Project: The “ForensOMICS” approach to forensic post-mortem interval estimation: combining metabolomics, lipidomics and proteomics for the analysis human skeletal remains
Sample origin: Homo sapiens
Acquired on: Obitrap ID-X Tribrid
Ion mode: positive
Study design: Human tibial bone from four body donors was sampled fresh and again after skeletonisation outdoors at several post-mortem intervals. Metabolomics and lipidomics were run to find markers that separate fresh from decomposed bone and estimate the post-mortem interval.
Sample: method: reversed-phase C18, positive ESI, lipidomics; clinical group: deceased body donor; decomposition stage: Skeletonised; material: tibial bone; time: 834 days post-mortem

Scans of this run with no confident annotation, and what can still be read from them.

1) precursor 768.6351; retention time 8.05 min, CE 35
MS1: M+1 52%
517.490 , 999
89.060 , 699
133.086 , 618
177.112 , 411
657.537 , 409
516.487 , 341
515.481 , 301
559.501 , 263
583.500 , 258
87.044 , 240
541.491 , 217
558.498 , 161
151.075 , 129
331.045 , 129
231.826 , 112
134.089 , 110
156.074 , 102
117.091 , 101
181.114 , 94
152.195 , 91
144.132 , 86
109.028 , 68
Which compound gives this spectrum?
Ion formula probably C45H86NO8+. A better scan would help confirm this.

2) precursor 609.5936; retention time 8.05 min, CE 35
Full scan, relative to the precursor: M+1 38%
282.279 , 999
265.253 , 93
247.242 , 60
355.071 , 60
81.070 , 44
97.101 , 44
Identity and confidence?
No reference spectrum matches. Ranked ion formulas (unconfirmed): C38H77N2O3+ (score 0.79, explains 85%). If right, neutral C38H76N2O3, [M+H]+. If C38H77N2O3+: fragment formulas: 282.279 C18H36NO+, 265.253 C18H33O+, 247.242 C18H31+, 97.101 C7H13+, 81.070 C6H9+.

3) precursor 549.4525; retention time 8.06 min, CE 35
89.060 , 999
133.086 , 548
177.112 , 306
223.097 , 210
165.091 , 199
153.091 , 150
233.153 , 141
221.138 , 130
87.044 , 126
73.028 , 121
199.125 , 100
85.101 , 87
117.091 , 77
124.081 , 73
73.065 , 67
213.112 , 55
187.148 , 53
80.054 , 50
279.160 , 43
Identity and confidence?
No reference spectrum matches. No confident formula. Small ions: 153.091 C9H13O2+, 117.091 C6H13O2+, 89.060 C4H9O2+, 87.044 C4H7O2+, 85.101 C6H13+, 73.065 C4H9O+, 73.028 C3H5O2+. The spectrum may be mixed.
